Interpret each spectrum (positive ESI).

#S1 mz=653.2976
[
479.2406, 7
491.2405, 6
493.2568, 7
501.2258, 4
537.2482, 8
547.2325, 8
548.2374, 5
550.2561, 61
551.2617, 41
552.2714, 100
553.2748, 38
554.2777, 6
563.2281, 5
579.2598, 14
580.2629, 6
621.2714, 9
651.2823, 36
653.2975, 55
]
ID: Likely formula C37H40N4O7 ([M+H]+, ion C37H41N4O7+). RT = 430 s

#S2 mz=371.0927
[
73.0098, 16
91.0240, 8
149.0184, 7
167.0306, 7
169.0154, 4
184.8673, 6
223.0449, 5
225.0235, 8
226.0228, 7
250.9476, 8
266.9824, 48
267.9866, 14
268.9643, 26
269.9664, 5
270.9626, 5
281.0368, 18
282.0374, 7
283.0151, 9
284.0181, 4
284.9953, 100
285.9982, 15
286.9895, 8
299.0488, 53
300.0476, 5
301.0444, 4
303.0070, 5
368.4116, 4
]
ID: Ranked ion formulas (unconfirmed): C15H19N2O7S+ (score 0.09, explains 67%). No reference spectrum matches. RT = 510 s

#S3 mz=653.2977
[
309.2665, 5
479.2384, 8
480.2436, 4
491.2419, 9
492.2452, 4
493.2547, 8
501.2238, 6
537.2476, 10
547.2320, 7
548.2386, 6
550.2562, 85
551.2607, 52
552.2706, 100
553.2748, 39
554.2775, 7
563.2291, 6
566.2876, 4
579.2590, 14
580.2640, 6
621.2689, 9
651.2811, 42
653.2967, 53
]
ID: Likely formula C37H40N4O7 ([M+H]+, ion C37H41N4O7+). RT = 433 s

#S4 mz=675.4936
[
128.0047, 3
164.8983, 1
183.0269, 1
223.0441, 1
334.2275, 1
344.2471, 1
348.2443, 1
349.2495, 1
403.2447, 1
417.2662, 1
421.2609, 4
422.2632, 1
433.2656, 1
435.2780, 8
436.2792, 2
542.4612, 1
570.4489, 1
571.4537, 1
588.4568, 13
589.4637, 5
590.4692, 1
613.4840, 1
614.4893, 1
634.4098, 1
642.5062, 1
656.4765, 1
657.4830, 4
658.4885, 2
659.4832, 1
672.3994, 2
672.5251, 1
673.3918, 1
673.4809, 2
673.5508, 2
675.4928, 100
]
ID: Tentatively CC(C)CCCCCCCC=CCCC(=O)OC(CCCCCCCCCCCC(C)C)CC(=O)NCC(=O)NC(CO)C(=O)O or a related isomer (C37H68N2O7, [M+Na]+). Likely class: Carboxylic acids and derivatives. (p = 0.51). RT = 527 s.
Annotated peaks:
- m/z 183.0269 C6H8NaO5+
- m/z 421.2609 C24H37O6+
- m/z 433.2656 C22H38N2NaO5+
- m/z 657.4830 C37H66N2NaO6+ (H2O lost)
- m/z 675.4928 C37H68N2NaO7+ precursor
Ranked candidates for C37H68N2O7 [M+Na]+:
- CC(C)CCCCCCCC=CCCC(=O)OC(CCCCCCCCCCCC(C)C)CC(=O)NCC(=O)NC(CO)C(=O)O 38%
- CCCCCC=CCCCCCCCC(=O)OC(CCCCCCCC)CCCCCCCC(=O)NCC(=O)NC(CO)C(=O)O 13%
- CCCCCC=CCCCCCCCC(=O)OC(CCCCCCC)CCCCCCCCC(=O)NCC(=O)NC(CO)C(=O)O (in silico) 3%
- none of these 46%

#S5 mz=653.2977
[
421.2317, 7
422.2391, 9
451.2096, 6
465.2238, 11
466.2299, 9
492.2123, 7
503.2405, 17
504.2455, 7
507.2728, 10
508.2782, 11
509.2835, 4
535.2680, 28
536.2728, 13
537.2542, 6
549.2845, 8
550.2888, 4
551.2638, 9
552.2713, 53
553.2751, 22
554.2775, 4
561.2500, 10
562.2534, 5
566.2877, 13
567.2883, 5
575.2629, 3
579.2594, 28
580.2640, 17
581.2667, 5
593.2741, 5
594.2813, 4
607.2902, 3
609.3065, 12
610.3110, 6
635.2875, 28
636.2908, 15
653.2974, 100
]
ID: Likely formula C37H40N4O7 ([M+H]+, ion C37H41N4O7+). Likely class: Tetrapyrroles and derivatives. (p = 0.81). RT = 456 s.
Annotated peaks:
- m/z 421.2317 C22H33N2O6+
- m/z 466.2299 C26H32N3O5+
- m/z 551.2638 C33H35N4O4+
- m/z 561.2500 C34H33N4O4+ (C3H8O3 lost)
- m/z 575.2629 C35H35N4O4+ (C2H6O3 lost)
- m/z 579.2594 C34H35N4O5+ (C3H6O2 lost)
- m/z 580.2640 C36H38NO6+ (CH3N3O lost)
- m/z 593.2741 C35H37N4O5+ (C2H4O2 lost)
- m/z 607.2902 C36H39N4O5+ (CH2O2 lost)
- m/z 609.3065 C36H41N4O5+ (CO2 lost)
- m/z 635.2875 C37H39N4O6+ (H2O lost)
- m/z 653.2974 C37H41N4O7+ precursor

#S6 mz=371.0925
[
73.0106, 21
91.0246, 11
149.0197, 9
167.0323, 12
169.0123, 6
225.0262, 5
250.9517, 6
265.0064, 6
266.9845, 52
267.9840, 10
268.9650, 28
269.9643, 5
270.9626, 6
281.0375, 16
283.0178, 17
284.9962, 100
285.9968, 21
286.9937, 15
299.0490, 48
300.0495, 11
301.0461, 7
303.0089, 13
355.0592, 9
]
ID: Probably not a sample metabolite as such: iron adduct ion, FeC14H23N2O6+. A better scan would help confirm this. (p = 0.72). RT = 435 s

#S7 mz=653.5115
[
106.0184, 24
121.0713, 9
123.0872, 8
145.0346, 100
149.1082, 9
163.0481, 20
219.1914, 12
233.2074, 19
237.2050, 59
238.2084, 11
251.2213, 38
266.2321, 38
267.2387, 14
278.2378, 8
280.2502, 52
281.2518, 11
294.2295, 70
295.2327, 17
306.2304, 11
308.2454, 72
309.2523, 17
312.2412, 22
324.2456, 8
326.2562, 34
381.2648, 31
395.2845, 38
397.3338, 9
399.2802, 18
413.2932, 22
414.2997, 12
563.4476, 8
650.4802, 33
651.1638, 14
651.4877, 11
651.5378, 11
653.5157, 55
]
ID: Best ion formula, uncertain: C37H69N2O7+. This ion alone may not settle the call. RT = 528 s

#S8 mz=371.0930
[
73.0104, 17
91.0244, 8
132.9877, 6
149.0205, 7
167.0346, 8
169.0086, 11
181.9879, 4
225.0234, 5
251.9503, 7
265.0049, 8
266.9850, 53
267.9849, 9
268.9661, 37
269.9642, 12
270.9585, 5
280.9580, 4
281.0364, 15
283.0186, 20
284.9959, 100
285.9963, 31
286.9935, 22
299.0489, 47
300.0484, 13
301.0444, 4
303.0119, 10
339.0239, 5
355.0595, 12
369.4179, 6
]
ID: Probably not a sample metabolite as such: iron adduct ion, FeC14H23N2O6+. A better scan would help confirm this. (p = 0.69). RT = 513 s

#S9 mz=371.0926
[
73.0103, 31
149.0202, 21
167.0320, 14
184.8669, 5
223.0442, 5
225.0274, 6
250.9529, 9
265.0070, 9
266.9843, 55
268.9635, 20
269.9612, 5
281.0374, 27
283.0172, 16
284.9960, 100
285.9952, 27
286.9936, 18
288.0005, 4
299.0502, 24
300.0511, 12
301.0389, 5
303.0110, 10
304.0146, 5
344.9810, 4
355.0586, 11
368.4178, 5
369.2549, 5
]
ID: Probably not a sample metabolite as such: iron adduct ion, FeC14H23N2O6+. A better scan would help confirm this. (p = 0.68). RT = 515 s

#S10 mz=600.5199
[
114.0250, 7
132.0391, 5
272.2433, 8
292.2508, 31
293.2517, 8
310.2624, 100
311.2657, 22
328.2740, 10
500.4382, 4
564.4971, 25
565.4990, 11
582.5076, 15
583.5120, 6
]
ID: Best ion formula, uncertain: C35H70NO6+. RT = 499 s

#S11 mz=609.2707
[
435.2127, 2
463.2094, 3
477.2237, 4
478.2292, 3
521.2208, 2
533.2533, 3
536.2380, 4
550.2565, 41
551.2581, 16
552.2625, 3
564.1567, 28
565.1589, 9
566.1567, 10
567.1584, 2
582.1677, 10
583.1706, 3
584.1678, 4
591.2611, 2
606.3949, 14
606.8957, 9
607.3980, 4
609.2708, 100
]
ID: Best ion formula, uncertain: C32H42NaO10+. RT = 425 s

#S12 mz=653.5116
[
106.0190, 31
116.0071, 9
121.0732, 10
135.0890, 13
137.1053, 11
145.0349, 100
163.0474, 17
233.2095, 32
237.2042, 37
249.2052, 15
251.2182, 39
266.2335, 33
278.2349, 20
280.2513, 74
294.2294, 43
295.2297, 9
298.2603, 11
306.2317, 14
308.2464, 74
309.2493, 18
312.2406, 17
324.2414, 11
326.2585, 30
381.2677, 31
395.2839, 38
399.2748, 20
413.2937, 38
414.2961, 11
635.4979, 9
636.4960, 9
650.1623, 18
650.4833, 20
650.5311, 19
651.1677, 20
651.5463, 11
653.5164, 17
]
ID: Ion formula C37H69N2O7+; adduct and structure open. Likely class: Carboxylic acids and derivatives. This ion alone may not settle the call. (p = 0.95). RT = 526 s.
Annotated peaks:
- m/z 233.2095 C13H29O3+
- m/z 249.2052 C13H29O4+
- m/z 399.2748 C22H39O6+
- m/z 635.4979 C37H67N2O6+ (H2O lost)
- m/z 653.5164 C37H69N2O7+ precursor

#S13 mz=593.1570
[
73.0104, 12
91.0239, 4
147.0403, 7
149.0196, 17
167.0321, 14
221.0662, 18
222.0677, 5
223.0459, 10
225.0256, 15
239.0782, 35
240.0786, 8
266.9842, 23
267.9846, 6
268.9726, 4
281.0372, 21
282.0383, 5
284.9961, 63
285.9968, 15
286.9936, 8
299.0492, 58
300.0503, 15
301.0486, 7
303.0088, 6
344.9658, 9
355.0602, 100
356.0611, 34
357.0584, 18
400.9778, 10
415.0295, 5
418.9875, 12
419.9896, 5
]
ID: Ranked ion formulas (unconfirmed): C31H26N2NaO9+ (score 0.10, explains 93%). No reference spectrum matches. RT = 518 s

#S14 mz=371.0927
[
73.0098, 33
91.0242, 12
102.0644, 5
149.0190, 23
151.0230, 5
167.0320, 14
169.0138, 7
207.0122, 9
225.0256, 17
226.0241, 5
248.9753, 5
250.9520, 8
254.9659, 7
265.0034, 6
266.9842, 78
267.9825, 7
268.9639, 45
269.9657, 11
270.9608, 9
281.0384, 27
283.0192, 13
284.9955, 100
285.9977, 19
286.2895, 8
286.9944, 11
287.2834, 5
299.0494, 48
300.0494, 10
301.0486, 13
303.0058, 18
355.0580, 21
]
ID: Ranked ion formulas (unconfirmed): C15H19N2O7S+ (score 0.12, explains 74%). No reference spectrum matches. RT = 509 s

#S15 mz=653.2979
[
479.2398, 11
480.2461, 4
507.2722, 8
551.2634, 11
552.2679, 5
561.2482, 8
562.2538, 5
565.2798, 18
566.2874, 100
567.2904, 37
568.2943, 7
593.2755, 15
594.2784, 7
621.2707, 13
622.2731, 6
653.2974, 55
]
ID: Likely formula C37H40N4O7 ([M+H]+, ion C37H41N4O7+). RT = 460 s

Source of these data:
Source: Rivulariaceae (cyanobacteria)
MS platform: maXis
Sample: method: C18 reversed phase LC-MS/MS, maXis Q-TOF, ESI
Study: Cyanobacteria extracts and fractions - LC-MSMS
